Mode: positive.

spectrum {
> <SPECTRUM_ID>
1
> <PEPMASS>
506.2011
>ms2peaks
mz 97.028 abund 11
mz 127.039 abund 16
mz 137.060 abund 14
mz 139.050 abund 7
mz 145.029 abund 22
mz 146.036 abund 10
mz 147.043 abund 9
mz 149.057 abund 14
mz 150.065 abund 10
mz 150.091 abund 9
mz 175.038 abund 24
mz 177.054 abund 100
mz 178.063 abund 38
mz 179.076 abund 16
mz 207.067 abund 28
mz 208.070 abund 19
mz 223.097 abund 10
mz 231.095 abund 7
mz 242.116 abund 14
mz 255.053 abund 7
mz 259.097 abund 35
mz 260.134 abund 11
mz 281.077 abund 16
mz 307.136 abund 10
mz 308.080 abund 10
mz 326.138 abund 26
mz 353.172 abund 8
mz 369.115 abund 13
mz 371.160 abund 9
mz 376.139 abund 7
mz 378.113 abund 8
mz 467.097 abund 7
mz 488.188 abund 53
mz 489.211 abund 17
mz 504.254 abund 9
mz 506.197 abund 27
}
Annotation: Tentative composition C25H32NO10+. This scan alone may not settle the call. RT 2.3 min.
Peaks: 506.197 = C25H32NO10+ precursor; 376.139 = C19H22NO7+; 326.138 = C19H20NO4+; 259.097 = C15H15O4+; 223.097 = C12H15O4+; 207.067 = C11H11O4+; 177.054 = C10H9O3+; 175.038 = C10H7O3+; 150.091 = C9H12NO+; 145.029 = C9H5O2+; 137.060 = C8H9O2+; 127.039 = C6H7O3+; 97.028 = C5H5O2+

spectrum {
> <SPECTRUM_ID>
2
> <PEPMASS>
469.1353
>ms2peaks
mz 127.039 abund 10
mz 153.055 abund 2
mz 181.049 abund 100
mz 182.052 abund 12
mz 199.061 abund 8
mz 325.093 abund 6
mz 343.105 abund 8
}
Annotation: [M+H]+ of C21H24O12; a weak lead is COc1cc(C(=O)OCC2OC(Oc3cc(O)cc(O)c3)C(O)C(O)C2O)cc(OC)c1O or something close to it. RT 2.3 min.
Peaks: 343.105 = C15H19O9+; 325.093 = C15H17O8+; 199.061 = C9H11O5+; 181.049 = C9H9O4+; 127.039 = C6H7O3+
Chance of each structure for C21H24O12 [M+H]+: 0.26 COc1cc(C(=O)OCC2OC(Oc3cc(O)cc(O)c3)C(O)C(O)C2O)cc(OC)c1O; 0.04 COc1cc(C(=O)OCC2OC(Oc3c(C)occc3=O)C(O)C(O)C2O)cc(OC)c1O (in silico); 0.70 not listed

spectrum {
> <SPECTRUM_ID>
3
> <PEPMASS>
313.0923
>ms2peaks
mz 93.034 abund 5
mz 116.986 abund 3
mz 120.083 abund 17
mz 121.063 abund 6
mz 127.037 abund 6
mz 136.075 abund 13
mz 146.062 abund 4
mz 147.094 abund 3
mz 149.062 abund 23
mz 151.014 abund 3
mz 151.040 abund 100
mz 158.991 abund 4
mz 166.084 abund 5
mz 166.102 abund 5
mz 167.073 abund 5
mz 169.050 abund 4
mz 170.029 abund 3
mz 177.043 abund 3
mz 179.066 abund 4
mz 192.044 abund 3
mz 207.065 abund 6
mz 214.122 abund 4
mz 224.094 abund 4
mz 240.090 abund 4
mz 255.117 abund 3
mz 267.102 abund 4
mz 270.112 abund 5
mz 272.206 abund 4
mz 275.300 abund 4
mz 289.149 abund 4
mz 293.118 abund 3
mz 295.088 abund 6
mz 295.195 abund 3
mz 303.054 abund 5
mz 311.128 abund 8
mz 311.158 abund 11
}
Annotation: Tentative composition C14H17O8+. RT 2.5 min.
Peaks: 207.065 = C11H11O4+; 151.040 = C8H7O3+; 93.034 = C6H5O+

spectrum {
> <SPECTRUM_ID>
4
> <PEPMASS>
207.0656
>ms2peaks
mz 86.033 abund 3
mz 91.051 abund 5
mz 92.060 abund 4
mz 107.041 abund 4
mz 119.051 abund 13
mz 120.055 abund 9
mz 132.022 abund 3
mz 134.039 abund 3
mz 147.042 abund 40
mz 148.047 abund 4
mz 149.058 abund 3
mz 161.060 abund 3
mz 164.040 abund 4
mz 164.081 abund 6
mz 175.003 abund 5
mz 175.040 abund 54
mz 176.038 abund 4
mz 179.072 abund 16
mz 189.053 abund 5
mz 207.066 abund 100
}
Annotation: Composition C11H11O4+; not identified further. This scan alone may not settle the call. RT 2.5 min.

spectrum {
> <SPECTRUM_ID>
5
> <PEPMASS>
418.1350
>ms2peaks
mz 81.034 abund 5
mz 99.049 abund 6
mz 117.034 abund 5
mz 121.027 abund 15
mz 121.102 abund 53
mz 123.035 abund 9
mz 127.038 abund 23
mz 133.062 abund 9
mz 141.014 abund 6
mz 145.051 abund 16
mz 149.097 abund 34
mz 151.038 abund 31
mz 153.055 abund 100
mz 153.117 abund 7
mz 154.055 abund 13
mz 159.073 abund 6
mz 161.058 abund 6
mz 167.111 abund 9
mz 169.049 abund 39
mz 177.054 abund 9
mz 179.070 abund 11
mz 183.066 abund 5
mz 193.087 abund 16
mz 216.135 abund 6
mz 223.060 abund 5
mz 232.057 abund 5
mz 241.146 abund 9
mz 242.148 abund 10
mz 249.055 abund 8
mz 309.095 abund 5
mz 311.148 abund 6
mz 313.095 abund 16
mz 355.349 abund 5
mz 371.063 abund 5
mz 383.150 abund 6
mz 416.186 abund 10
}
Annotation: Likely formula C17H20O11 ([M+NH4]+, ion C17H24NO11+). This scan alone may not settle the call. RT 2.5 min.
Peaks: 313.095 = C14H17O8+; 311.148 = C16H23O6+; 309.095 = C15H17O7+; 241.146 = C13H21O4+; 223.060 = C11H11O5+; 193.087 = C11H13O3+; 183.066 = C9H11O4+; 179.070 = C10H11O3+; 177.054 = C10H9O3+; 169.049 = C8H9O4+; 153.055 = C8H9O3+; 151.038 = C8H7O3+; 149.097 = C10H13O+; 145.051 = C6H9O4+; 127.038 = C6H7O3+; 121.102 = C9H13+; 117.034 = C8H5O+; 81.034 = C5H5O+
Chance of each structure for C17H20O11 [M+NH4]+: 0.11 COC(=O)c1ccccc1OC1OC(COC(=O)CC(=O)O)C(O)C(O)C1O (in silico); 0.03 COC(=O)c1ccc(OC2OC(COC(=O)CC(=O)O)C(O)C(O)C2O)cc1 (in silico); 0.86 not listed

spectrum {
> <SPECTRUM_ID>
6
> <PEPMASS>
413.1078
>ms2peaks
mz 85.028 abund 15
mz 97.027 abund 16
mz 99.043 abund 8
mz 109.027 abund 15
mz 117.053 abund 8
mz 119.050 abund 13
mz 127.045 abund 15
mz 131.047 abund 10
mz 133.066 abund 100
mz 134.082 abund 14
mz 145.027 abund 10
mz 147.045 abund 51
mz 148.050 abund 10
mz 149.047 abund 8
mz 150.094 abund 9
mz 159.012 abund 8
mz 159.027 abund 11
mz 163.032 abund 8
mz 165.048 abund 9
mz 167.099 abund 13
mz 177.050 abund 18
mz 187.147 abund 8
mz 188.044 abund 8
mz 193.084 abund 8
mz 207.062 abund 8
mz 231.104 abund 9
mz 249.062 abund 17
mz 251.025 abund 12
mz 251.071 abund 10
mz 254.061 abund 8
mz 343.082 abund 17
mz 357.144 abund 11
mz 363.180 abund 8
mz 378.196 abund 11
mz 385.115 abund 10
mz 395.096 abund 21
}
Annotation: Tentative composition C18H21O11+. This scan alone may not settle the call. RT 2.3 min.
Peaks: 395.096 = C18H19O10+ loss of H2O; 385.115 = C17H21O10+ loss of CO; 251.071 = C16H11O3+; 249.062 = C9H13O8+; 231.104 = C14H15O3+; 147.045 = C9H7O2+; 145.027 = C9H5O2+; 133.066 = C9H9O+; 119.050 = C8H7O+; 99.043 = C5H7O2+; 85.028 = C4H5O2+

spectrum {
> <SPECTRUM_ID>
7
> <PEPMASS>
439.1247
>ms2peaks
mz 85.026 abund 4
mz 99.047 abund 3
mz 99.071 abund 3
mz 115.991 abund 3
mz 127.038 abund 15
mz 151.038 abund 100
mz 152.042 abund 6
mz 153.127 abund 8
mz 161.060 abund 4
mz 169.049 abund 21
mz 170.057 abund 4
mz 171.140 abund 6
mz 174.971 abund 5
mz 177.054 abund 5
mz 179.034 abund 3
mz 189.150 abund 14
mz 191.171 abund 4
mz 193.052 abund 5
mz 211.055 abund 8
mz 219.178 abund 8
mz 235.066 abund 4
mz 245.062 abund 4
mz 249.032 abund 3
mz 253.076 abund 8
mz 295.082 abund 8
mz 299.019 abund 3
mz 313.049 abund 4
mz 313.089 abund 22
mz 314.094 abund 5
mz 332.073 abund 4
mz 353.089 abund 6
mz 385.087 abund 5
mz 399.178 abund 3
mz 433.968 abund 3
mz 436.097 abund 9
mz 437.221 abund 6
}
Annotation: Likely formula C20H22O11 ([M+H]+, ion C20H23O11+). RT 2.2 min.
Peaks: 353.089 = C16H17O9+ loss of C4H6O2; 295.082 = C14H15O7+; 177.054 = C10H9O3+; 169.049 = C8H9O4+; 153.127 = C10H17O+; 151.038 = C8H7O3+; 127.038 = C6H7O3+
Chance of each structure for C20H22O11 [M+H]+: 0.20 COc1cc(C(=O)OCC2OC(Oc3cc(O)cc(O)c3)C(O)C(O)C2O)ccc1O; 0.80 not listed

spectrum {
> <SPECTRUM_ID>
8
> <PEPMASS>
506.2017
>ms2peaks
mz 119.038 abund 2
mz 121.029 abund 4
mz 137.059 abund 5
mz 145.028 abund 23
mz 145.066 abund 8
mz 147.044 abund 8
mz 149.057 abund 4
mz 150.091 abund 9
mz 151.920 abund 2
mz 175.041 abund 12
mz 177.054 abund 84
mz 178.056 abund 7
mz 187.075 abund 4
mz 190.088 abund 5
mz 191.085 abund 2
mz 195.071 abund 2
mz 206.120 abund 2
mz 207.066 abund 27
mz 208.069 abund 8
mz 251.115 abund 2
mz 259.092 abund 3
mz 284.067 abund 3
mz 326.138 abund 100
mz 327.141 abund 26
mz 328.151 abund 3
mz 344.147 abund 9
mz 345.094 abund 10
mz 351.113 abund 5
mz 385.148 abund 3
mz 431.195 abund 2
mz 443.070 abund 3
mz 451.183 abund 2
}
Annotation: Tentative composition C25H32NO10+. RT 2.6 min.
Peaks: 326.138 = C19H20NO4+; 207.066 = C11H11O4+; 190.088 = C11H12NO2+; 187.075 = C12H11O2+; 177.054 = C10H9O3+; 150.091 = C9H12NO+; 147.044 = C9H7O2+; 145.066 = C10H9O+; 145.028 = C9H5O2+; 137.059 = C8H9O2+; 121.029 = C7H5O2+

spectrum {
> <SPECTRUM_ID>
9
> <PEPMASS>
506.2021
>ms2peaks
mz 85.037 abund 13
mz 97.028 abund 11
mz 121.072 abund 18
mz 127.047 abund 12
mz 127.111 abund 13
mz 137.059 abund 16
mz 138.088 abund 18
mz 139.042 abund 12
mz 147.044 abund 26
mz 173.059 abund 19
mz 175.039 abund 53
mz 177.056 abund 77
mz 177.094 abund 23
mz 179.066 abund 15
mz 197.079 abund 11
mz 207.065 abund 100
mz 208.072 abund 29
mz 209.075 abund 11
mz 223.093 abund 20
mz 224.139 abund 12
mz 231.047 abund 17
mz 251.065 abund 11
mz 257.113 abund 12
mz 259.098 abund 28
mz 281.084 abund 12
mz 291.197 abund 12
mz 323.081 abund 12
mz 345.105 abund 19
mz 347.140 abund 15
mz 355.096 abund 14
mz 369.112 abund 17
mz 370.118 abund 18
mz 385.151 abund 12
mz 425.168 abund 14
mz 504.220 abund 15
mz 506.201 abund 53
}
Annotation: Tentative composition C25H32NO10+. This scan alone may not settle the call. RT 2.5 min.
Peaks: 506.201 = C25H32NO10+ precursor; 385.151 = C18H25O9+; 291.197 = C18H27O3+; 259.098 = C15H15O4+; 207.065 = C11H11O4+; 177.056 = C10H9O3+; 175.039 = C10H7O3+; 173.059 = C11H9O2+; 147.044 = C9H7O2+; 137.059 = C8H9O2+; 127.111 = C8H15O+; 97.028 = C5H5O2+

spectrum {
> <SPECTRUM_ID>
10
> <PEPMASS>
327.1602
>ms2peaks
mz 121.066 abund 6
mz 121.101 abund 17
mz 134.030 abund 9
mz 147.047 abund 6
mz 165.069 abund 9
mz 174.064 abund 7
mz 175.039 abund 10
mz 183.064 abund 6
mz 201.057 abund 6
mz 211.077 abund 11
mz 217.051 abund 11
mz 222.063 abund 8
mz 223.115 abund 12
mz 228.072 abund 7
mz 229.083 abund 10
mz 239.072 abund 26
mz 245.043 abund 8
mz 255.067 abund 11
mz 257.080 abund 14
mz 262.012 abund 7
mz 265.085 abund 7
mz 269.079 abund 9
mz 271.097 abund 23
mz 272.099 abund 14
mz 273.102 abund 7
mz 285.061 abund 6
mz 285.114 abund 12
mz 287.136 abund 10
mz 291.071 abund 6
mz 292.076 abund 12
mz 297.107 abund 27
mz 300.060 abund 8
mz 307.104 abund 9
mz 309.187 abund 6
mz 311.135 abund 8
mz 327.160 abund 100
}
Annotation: Tentative composition C20H23O4+. RT 2.3 min.

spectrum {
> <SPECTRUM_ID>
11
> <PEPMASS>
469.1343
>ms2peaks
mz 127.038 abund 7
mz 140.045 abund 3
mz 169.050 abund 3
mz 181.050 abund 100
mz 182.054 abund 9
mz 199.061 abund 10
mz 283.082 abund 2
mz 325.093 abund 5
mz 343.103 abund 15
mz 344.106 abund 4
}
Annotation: [M+H]+ of C21H24O12; a weak lead is COc1cc(C(=O)OCC2OC(Oc3cc(O)cc(O)c3)C(O)C(O)C2O)cc(OC)c1O or something close to it. RT 2.3 min.
Peaks: 343.103 = C15H19O9+; 325.093 = C15H17O8+; 199.061 = C9H11O5+; 181.050 = C9H9O4+; 127.038 = C6H7O3+
Chance of each structure for C21H24O12 [M+H]+: 0.26 COc1cc(C(=O)OCC2OC(Oc3cc(O)cc(O)c3)C(O)C(O)C2O)cc(OC)c1O; 0.04 COc1cc(C(=O)OCC2OC(Oc3c(C)occc3=O)C(O)C(O)C2O)cc(OC)c1O (in silico); 0.70 not listed

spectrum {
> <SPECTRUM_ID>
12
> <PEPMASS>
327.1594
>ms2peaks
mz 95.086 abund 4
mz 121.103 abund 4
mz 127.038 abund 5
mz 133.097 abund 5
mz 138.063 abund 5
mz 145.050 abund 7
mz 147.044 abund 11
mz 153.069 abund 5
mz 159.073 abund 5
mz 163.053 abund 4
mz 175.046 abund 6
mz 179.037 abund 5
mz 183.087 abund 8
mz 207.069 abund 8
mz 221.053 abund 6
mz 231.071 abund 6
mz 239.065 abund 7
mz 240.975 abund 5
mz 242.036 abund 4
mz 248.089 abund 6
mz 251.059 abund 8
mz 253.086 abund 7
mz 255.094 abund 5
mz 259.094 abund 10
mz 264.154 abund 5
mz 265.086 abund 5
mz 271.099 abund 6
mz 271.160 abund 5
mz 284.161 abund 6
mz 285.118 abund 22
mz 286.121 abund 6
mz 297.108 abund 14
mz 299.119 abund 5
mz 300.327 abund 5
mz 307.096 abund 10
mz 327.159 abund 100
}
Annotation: Tentative composition C20H23O4+. RT 2.3 min.

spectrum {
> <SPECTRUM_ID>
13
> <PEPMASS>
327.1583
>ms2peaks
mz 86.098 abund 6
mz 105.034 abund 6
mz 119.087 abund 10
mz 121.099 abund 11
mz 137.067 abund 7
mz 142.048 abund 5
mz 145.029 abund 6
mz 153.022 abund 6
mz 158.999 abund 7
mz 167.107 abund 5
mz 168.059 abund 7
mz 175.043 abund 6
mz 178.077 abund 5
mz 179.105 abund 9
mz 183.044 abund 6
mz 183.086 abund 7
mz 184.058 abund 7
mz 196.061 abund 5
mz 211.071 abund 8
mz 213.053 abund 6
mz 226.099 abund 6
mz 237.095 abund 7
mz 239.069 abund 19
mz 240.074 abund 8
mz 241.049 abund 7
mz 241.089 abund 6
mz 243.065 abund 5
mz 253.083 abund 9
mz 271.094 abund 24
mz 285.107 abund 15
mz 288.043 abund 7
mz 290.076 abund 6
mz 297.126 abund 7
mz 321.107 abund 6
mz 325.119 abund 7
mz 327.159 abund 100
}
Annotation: Precursor loses C4H8 to 271.094. Fragments with one fitting formula: 119.087 C9H11+, 86.098 C5H12N+. No confident formula. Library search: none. RT 2.3 min.

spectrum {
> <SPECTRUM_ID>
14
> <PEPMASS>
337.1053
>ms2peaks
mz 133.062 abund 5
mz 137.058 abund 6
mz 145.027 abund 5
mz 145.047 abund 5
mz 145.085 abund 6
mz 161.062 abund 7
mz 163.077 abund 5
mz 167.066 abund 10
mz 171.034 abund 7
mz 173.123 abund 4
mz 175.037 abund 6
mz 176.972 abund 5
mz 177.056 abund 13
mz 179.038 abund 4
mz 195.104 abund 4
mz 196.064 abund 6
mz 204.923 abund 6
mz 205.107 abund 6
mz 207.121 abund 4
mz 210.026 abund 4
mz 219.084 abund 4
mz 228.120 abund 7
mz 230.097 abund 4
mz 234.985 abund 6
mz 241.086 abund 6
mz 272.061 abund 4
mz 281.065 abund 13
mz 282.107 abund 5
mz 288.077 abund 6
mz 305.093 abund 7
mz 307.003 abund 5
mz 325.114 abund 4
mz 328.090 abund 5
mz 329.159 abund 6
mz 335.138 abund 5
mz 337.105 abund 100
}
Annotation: No confident formula. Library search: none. RT 2.3 min.

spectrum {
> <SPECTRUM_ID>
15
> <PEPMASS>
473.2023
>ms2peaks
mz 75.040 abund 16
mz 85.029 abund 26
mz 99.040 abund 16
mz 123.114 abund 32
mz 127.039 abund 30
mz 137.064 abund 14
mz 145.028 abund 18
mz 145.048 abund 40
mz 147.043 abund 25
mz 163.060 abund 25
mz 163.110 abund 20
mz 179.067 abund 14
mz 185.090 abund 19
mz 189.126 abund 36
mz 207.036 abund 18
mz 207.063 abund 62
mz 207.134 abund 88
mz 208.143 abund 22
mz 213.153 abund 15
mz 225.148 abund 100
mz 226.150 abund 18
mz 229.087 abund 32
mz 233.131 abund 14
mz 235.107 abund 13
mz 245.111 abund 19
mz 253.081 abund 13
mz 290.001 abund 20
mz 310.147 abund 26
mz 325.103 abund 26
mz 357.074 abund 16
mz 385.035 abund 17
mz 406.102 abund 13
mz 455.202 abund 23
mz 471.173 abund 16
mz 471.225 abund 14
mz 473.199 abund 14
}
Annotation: Composition C22H33O11+; not identified further. This scan alone may not settle the call. Much of the strong signal is not assigned to this ion. RT 2.4 min.

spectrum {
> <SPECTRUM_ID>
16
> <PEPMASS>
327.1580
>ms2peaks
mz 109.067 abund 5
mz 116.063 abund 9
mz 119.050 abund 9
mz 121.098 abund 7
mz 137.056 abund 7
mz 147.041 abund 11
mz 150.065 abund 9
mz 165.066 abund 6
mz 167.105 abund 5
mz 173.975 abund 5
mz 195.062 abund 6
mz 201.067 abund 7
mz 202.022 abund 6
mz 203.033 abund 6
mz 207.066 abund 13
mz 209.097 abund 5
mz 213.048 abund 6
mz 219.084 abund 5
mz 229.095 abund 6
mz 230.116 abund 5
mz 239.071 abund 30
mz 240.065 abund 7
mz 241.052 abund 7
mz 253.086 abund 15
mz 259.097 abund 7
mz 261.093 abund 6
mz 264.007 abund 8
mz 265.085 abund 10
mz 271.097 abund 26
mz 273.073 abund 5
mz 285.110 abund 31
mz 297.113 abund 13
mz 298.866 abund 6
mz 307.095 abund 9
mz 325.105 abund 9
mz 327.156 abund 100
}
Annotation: Likely formula C20H22O4 ([M+H]+, ion C20H23O4+). RT 2.3 min.
Peaks: 327.156 = C20H23O4+ precursor; 297.113 = C18H17O4+ loss of C2H6; 285.110 = C17H17O4+ loss of C3H6; 271.097 = C16H15O4+ loss of C4H8; 265.085 = C17H13O3+ loss of C3H10O; 261.093 = C18H13O2+ loss of C2H10O2; 259.097 = C15H15O4+ loss of C5H8; 253.086 = C16H13O3+ loss of C4H10O; 241.052 = C14H9O4+ loss of C6H14; 239.071 = C15H11O3+ loss of C5H12O; 209.097 = C15H13O+; 207.066 = C11H11O4+; 203.033 = C11H7O4+; 119.050 = C8H7O+
Chance of each structure for C20H22O4 [M+H]+: 0.24 Dentatin, C=CC(C)(C)c1c2c(c(OC)c3ccc(=O)oc13)C=CC(C)(C)O2; 0.76 not listed

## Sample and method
Source: Citrus sinensis
Mass spectrometer: maXis 4G
Preparation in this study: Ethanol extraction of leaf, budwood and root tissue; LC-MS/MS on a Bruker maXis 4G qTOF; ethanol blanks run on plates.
Setting: orchard grove
Genotype: rootstock Swingle
Strain: Valencia scion
Disease rating: 2.5
Extract: ethanol
Material: Budwood
Dataset: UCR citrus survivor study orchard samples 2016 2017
